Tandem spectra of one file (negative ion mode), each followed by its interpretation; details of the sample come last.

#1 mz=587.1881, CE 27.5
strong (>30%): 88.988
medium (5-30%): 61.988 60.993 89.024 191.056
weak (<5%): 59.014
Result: Tentative formulas, best first: C28H31N2O12- (97% of fragment height). If C28H31N2O12-: fragment formulas: 191.056 C7H11O6-, 89.024 C3H5O3-, 88.988 C2HO4-, 60.993 CHO3-. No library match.

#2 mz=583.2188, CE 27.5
strong (>30%): 165.056 [C9H9O3-] 150.032 [C8H6O3-•] 195.066 [C10H11O4-] 535.197 [C30H31O9- loss of CH4O2] 149.024 [C8H5O3-]
medium (5-30%): 357.134 [C20H21O6-] 369.135 [C21H21O6-] 122.037 [C7H6O2-•] 339.087 [C19H15O6-] 505.188 [C29H29O8- loss of C2H6O3]
Result: Tentatively buddlenol B, COc1cc(C(O)C(CO)Oc2c(OC)cc(C3Oc4c(OC)cc(C=CCO)cc4C3CO)cc2OC)ccc1O or a related isomer (C31H36O11, [M-H]-). Estimated probability 0.51.
Structure candidates for C31H36O11 [M-H]-, most likely first: buddlenol B, COc1cc(C(O)C(CO)Oc2c(OC)cc(C3Oc4c(OC)cc(C=CCO)cc4C3CO)cc2OC)ccc1O 0.35; Ficusesquilignan A, COc1cc(C(O)C(CO)Oc2ccc(C3OCC4C(c5cc(OC)c(O)c(OC)c5)OCC34)cc2OC)ccc1O 0.03; other 0.62

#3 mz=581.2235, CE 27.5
strong (>30%): 59.014 [C2H3O2-] 329.139 [C19H21O5-]
medium (5-30%): 341.139 [C20H21O5-] 116.928 314.115 389.161 [C21H25O7-] 311.093 [C18H15O5-] 269.081 326.115 299.093 [C17H15O5-]
Result: Best ion formula, uncertain: C28H37O13-. Estimated probability 0.83.

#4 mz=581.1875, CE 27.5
strong (>30%): 449.275 71.014 [C3H3O2-] 59.014 [C2H3O2-] 191.056 [C7H11O6-] 89.024 [C3H5O3-] 287.222 93.035 [C6H5O-] 137.025 [C7H5O3-] 125.024 [C6H5O3-] 293.087
Result: The ion is C27H33O14-. Estimated probability 0.91.

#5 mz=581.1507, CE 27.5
strong (>30%): 191.056 [C7H11O6-] 69.035 [C4H5O-] 59.014 [C2H3O2-]
medium (5-30%): 353.087 183.066 [C9H11O4-] 95.050 [C6H7O-] 192.061 402.707 101.129 108.985
Result: Best ion formula, uncertain: C26H29O15-. Estimated probability 0.74.

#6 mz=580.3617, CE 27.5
strong (>30%): 281.248 [C18H33O2-] 506.325 [C25H49NO7P- loss of C3H6O2]
medium (5-30%): 78.959 [O3P-] 59.014 [C2H3O2-] 224.069 [C7H15NO5P-] 282.252 152.996 [C3H6O5P-] 507.329
weak (<5%): 196.895 179.892
Result: A weak lead: LPC 18:1, C26H52NO7P, [M+CH3COO]-. Estimated probability 0.58.

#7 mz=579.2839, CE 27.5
strong (>30%): 579.284 [precursor] 80.965 [HO3S-]
medium (5-30%): 225.007 [C6H9O7S-] 94.981 [CH3O3S-] 164.986 [C4H5O5S-] 79.957 71.014 [C3H3O2-] 145.029 [C9H5O2-] 152.986 [C3H5O5S-] 148.991 [C4H5O4S-]
Result: Probably SQMG 18:2, C27H48O11S, as [M-H]-. Estimated probability 0.85.

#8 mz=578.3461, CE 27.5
strong (>30%): 279.233 [C18H31O2-]
medium (5-30%): 504.309 [C25H47NO7P- loss of C3H6O2] 59.014 [C2H3O2-] 80.965 280.236
weak (<5%): 78.959 [O3P-]
Result: A weak lead: LPC 18:2, C26H50NO7P, [M+CH3COO]-. Estimated probability 0.50.

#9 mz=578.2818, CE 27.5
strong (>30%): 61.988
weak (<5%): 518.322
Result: Tentative formulas, best first: C26H44NO13- (88% of fragment height). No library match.

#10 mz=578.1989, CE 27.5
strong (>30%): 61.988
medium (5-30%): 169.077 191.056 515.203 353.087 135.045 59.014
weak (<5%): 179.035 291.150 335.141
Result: Small ions: 59.014 C2H3O2-. Tentative formulas, best first: C26H32N3O12- (95% of fragment height). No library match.

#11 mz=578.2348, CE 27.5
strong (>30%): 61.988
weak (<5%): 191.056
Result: Best ion formula, uncertain: C30H41ClNO6S-. Estimated probability 0.89.

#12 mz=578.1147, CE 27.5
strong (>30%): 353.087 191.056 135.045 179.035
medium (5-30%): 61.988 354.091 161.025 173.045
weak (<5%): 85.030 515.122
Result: Tentative formulas, best first: C25H24NO15- (87% of fragment height). Top candidate: [M-H]- of C25H25NO15. If C25H24NO15-: main product ions: 353.087 C16H17O9-, 191.056 C7H11O6-, 179.035 C9H7O4-, 173.045 C7H9O5-, 161.025 C9H5O3-, 135.045 C8H7O2-, 85.030 C4H5O2-. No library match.

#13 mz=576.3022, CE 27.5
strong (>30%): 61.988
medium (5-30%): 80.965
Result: Tentative formulas, best first: C31H46NO7S- (100% of fragment height). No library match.

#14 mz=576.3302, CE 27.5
strong (>30%): 277.217 [C18H29O2-]
medium (5-30%): 502.294 [C25H45NO7P- loss of C3H6O2] 59.014 [C2H3O2-] 278.221 78.959 [O3P-]
Result: Likely formula C26H48NO7P ([M+CH3COO]-, ion C28H51NO9P-). Class: Glycerophospholipids. Estimated probability 0.85.

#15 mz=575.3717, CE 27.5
strong (>30%): 78.959 [O3P-] 152.997 [C3H6O5P-] 252.800 211.135 [C12H19O3-]
Result: Probably PA 27:1, C30H57O8P, as [M-H]-. Estimated probability 0.81.

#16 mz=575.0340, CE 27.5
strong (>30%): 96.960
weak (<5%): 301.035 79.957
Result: Likely inorganic or metal-containing ion. Estimated probability 0.80.

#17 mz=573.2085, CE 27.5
strong (>30%): 281.093 [C16H13N2O3-] 185.072 [C11H9N2O-] 333.124 [C20H17N2O3-]
medium (5-30%): 89.024 [C3H5O3-] 59.014 [C2H3O2-] 122.025 [C6H4NO2-] 71.014 [C3H3O2-] 101.025 [C4H5O3-] 199.088 [C12H11N2O-] 161.025 [C9H5O3-]
Result: Best ion formula, uncertain: C28H33N2O11-. Estimated probability 0.87.

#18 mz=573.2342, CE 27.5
strong (>30%): 165.056 [C9H9O3-] 150.032 [C8H6O3-•] 149.024 [C8H5O3-] 195.066 [C10H11O4-] 166.063 [C9H10O3-•] 343.118 [C19H19O6-] 525.213 [C29H33O9- loss of CH4O2] 329.139
medium (5-30%): 181.087 [C10H13O3-] 121.030 [C7H5O2-]
Result: Tentatively COc1cc(C(O)C(CO)Oc2ccc(C(O)C(CO)Oc3ccc(CCCO)cc3OC)cc2OC)ccc1O (C30H38O11, [M-H]-). Class: Dibenzylbutane lignans. Estimated probability 0.59.
Structure candidates for C30H38O11 [M-H]-, most likely first: COc1cc(C(O)C(CO)Oc2ccc(C(O)C(CO)Oc3ccc(CCCO)cc3OC)cc2OC)ccc1O 0.59; other 0.41

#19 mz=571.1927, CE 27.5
strong (>30%): 59.014 [C2H3O2-] 279.077 [C16H11N2O3-] 89.024 [C3H5O3-] 71.014 [C3H3O2-]
medium (5-30%): 61.988 119.035 [C4H7O4-] 191.056 [C7H11O6-] 101.024 [C4H5O3-] 331.108 [C20H15N2O3-] 163.040 [C9H7O3-]
Result: Best ion formula, uncertain: C28H31N2O11-. Estimated probability 0.57.

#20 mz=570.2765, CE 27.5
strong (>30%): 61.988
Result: Tentative formulas, best first: C24H44NO14- (100% of fragment height). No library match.

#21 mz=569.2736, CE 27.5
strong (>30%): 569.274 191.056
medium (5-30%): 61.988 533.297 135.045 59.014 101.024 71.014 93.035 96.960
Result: Precursor loses HCl to 533.297. Small ions: 101.024 C4H5O3-, 93.035 C6H5O-, 71.014 C3H3O2-, 59.014 C2H3O2-. Possible markers: 93.035 (phenolate). No formula scored well. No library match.

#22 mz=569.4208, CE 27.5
strong (>30%): 309.207 [C18H29O4-] 291.197 [C18H27O3-] 277.217 [C18H29O2-]
medium (5-30%): 551.410 310.210 247.207 [C17H27O-]
weak (<5%): 569.420 [precursor] 181.123 292.200 153.128
Result: Best ion formula, uncertain: C36H57O5-. Estimated probability 0.78.

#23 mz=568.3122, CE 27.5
strong (>30%): 61.988 191.056 [C7H11O6-]
medium (5-30%): 78.959 93.035 [C6H5O-] 173.045 [C7H9O5-] 255.232 80.965 192.060 85.029 [C4H5O2-] 152.996
Result: Best ion formula, uncertain: C29H46NO10-. Estimated probability 0.51.

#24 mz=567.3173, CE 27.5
strong (>30%): 209.118 [C12H17O3-] 305.176 [C18H25O4-] 243.124 [C12H19O5-] 225.113 [C12H17O4-] 207.102 [C12H15O3-]
medium (5-30%): 181.124 [C11H17O2-] 61.988 99.009 [C4H3O3-] 197.119 [C11H17O3-] 125.097 [C8H13O-]
Result: Best ion formula, uncertain: C30H47O10-. Estimated probability 0.88.

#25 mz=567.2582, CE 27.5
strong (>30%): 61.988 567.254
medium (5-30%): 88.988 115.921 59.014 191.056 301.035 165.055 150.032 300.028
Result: Small ions: 59.014 C2H3O2-. No formula scored well. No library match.

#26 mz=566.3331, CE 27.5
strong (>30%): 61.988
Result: Tentative formulas, best first: C30H48NO9- (80% of fragment height); C34H48NO4S- (87% of fragment height). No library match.

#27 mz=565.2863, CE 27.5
strong (>30%): 61.988 505.265 [C24H41O11- loss of C2H4O2] 116.929
medium (5-30%): 59.014 [C2H3O2-] 71.014 [C3H3O2-] 101.024 [C4H5O3-] 89.024 [C3H5O3-] 191.056 [C7H11O6-] 85.030 [C4H5O2-] 113.024 [C5H5O3-]
Result: The ion is C26H45O13-. Estimated probability 0.98.

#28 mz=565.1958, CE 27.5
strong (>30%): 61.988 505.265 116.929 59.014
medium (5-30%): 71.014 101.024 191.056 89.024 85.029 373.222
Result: Small ions: 101.024 C4H5O3-, 89.024 C3H5O3-, 85.029 C4H5O2-, 71.014 C3H3O2-, 59.014 C2H3O2-. Possible markers: 89.024 (lactate). No formula scored well. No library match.

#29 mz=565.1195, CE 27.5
strong (>30%): 343.046 [C17H11O8-] 328.022 312.999
medium (5-30%): 297.975 59.014 [C2H3O2-] 135.045 [C8H7O2-] 285.003 329.029 269.981 403.176
Result: Tentatively TMEG, COc1cc2c(=O)oc3c(OC)c(OC4OC(CO)C(O)C(O)C4O)cc4c(=O)oc(c1OC)c2c34 or a related isomer (C23H22O13, [M+CH3COO]-). Estimated probability 0.51.
Structure candidates for C23H22O13 [M+CH3COO]-, most likely first: TMEG, COc1cc2c(=O)oc3c(OC)c(OC4OC(CO)C(O)C(O)C4O)cc4c(=O)oc(c1OC)c2c34 0.13; COc1cc2c(=O)oc3c(OC)c(OC4C(O)C(O)OC(CO)C4O)cc4c(=O)oc(c1OC)c2c34 0.06; COc1cc2c(=O)oc3c(OC)c(OC4OC(OC)C(O)C(O)C4O)cc4c(=O)oc(c1OC)c2c34 0.03; other 0.78

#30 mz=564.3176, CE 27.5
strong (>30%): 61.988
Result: Best ion formula, uncertain: C30H46NO9-. Estimated probability 0.81.

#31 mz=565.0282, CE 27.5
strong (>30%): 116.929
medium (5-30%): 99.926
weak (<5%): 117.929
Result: Likely inorganic or metal-containing ion. Estimated probability 0.80.

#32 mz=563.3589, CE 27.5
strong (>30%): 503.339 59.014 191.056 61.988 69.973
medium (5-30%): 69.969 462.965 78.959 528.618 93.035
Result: Precursor loses C2H4O2 to 503.339. Small ions: 93.035 C6H5O-, 59.014 C2H3O2-. No formula scored well. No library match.

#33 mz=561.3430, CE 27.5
strong (>30%): 59.014 [C2H3O2-] 501.322 [C30H45O6- loss of C2H4O2]
medium (5-30%): 191.056 [C7H11O6-] 471.311 [C29H43O5- loss of C3H6O3] 502.327
weak (<5%): 439.317 409.313 [C28H41O2-] 85.029 93.034
Result: Best ion formula, uncertain: C32H49O8-. Estimated probability 0.80.

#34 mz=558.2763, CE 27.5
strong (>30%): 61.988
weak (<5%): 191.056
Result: Tentative formulas, best first: C23H44NO14- (94% of fragment height). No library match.

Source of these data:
Source given for the study: Nyssa sinensis
Mass spectrometer: Q Exactive
Data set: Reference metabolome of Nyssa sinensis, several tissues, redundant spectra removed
